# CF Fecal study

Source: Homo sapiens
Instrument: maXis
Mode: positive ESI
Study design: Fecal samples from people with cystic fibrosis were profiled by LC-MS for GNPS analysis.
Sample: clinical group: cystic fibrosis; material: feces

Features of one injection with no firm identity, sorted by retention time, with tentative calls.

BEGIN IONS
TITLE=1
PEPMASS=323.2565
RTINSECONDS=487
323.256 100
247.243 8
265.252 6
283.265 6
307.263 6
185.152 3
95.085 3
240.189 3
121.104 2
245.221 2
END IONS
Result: Ion formula probably C20H35O3+. This scan alone may not settle the call.
Annotated peaks: 323.256 C20H35O3+ precursor; 265.252 C18H33O+ loss of C2H2O2; 247.243 C18H31+ loss of C2H4O3; 185.152 C11H21O2+; 95.085 C7H11+

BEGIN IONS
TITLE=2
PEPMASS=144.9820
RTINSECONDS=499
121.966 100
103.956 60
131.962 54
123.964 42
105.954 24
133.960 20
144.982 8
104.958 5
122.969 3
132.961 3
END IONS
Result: Reads as inorganic or metal-containing ion.

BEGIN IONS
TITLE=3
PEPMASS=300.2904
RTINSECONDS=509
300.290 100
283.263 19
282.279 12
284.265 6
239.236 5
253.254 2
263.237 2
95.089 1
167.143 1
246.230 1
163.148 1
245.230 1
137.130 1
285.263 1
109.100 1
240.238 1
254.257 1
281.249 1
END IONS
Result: [M+H]+ of C18H37NO2; a weak lead is Palmitoylethanolamide, CCCCCCCCCCCCCCCC(=O)NCCO or something close to it. This scan alone may not settle the call.
Structure candidates for C18H37NO2 [M+H]+, most likely first: 0.42 Palmitoylethanolamide, CCCCCCCCCCCCCCCC(=O)NCCO; 0.58 other
Annotated peaks: 300.290 C18H38NO2+ precursor; 283.263 C18H35O2+ loss of NH3; 282.279 C18H36NO+ loss of H2O; 253.254 C17H33O+ loss of CH5NO; 239.236 C16H31O+ loss of C2H7NO; 163.148 C12H19+; 109.100 C8H13+

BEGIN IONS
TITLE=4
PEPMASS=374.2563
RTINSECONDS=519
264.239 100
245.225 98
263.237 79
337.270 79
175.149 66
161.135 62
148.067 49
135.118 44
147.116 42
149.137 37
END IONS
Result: Ion formula probably C25H32N3+.

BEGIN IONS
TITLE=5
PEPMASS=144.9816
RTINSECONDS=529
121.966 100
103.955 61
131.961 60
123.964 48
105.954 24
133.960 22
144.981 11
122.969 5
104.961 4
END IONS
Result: Reads as inorganic or metal-containing ion.

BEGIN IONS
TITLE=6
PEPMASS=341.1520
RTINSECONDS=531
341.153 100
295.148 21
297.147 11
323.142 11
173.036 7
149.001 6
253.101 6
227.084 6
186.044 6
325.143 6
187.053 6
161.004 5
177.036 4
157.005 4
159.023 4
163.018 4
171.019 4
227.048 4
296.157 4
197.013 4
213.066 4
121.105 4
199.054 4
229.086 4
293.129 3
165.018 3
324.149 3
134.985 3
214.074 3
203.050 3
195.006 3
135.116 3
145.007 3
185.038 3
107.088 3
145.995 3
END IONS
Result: Ion formula probably C18H26ClO4+. This scan alone may not settle the call.

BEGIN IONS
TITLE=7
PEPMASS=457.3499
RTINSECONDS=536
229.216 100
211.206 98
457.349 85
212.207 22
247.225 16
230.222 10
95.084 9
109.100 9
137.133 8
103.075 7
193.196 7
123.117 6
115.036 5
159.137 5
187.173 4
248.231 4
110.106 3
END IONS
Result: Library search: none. Formula candidates: C26H49O6+ (score 0.18, explains 78%). Low-mass fragments fit 137.133 C10H17+, 123.117 C9H15+.

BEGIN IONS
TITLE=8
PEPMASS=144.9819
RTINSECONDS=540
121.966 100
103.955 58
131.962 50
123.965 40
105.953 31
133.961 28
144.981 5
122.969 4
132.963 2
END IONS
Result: Reads as inorganic or metal-containing ion.

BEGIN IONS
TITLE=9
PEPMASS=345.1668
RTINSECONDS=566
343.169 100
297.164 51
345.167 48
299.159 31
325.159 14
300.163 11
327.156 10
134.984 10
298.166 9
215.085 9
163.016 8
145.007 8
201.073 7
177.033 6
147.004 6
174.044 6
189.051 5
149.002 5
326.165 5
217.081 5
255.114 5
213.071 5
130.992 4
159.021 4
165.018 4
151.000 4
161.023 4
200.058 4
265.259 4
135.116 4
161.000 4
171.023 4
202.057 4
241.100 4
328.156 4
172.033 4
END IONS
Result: Ion formula probably C20H25O5+. The call may need more than this one scan. Some main peaks are unassigned, so the spectrum may be mixed.

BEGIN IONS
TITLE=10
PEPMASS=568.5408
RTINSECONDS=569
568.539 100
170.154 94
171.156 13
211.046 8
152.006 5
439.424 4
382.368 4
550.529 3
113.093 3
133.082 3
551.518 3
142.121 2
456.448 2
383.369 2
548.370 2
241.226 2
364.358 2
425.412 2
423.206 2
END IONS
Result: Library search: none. Formula candidates: C39H70NO+ (score 0.42, explains 38%); C34H70N3O3+ (score 0.14, explains 57%).

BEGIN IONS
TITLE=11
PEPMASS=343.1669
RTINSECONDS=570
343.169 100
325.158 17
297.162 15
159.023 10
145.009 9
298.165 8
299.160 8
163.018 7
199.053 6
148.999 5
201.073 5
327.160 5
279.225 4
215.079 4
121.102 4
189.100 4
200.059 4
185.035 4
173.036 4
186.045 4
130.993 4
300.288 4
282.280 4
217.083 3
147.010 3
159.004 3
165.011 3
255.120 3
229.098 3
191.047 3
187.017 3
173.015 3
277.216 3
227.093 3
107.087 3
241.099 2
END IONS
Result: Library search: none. No confident formula. Precursor loses H2O to 325.158, CH2O2 to 297.162. Low-mass fragments fit 121.102 C9H13+, 107.087 C8H11+.

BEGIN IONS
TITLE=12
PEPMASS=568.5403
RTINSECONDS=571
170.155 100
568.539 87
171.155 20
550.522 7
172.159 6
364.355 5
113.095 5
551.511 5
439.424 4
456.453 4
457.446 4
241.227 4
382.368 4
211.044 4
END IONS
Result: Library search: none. Formula candidates: C34H70N3O3+ (score 0.43, explains 70%). Low-mass fragments fit 170.155 C10H20NO+.

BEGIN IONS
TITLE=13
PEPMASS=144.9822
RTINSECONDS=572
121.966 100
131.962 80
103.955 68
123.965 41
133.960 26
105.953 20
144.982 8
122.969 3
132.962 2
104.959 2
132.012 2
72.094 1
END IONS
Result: Reads as inorganic or metal-containing ion.

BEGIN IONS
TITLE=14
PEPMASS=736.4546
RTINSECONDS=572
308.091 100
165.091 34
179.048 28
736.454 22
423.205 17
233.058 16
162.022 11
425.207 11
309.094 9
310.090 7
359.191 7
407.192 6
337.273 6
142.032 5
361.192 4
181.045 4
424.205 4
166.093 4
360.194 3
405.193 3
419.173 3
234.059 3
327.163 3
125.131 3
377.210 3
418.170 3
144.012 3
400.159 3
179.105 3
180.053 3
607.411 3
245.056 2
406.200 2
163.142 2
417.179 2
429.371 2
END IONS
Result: Ion C39H66N3O8S+, likely [M+H]+ of C39H65N3O8S; structure open.
Annotated peaks: 736.454 C39H66N3O8S+ precursor; 423.205 C19H35O8S+; 407.192 C22H31O5S+; 337.273 C21H37O3+; 165.091 C10H13O2+; 162.022 C5H8NO3S+; 142.032 C6H8NOS+

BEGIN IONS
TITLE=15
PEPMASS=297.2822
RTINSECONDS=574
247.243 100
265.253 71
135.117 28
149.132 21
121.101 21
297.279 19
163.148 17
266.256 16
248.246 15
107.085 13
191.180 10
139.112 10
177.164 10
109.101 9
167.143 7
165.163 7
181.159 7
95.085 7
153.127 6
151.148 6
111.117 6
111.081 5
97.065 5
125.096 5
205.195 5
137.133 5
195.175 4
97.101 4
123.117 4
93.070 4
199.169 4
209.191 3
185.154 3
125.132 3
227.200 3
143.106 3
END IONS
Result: Ion C19H37O2+, likely [M+H]+ of C19H36O2; structure open. Likely class: Fatty Acyls.
Annotated peaks: 297.279 C19H37O2+ precursor; 265.253 C18H33O+ loss of CH4O; 247.243 C18H31+ loss of CH6O2; 195.175 C13H23O+; 181.159 C12H21O+; 167.143 C11H19O+; 165.163 C12H21+; 163.148 C12H19+; 153.127 C10H17O+; 151.148 C11H19+; 149.132 C11H17+; 139.112 C9H15O+; 137.133 C10H17+; 135.117 C10H15+; 125.096 C8H13O+; 123.117 C9H15+; 121.101 C9H13+; 111.117 C8H15+; 111.081 C7H11O+; 109.101 C8H13+; 107.085 C8H11+; 97.101 C7H13+; 97.065 C6H9O+; 95.085 C7H11+
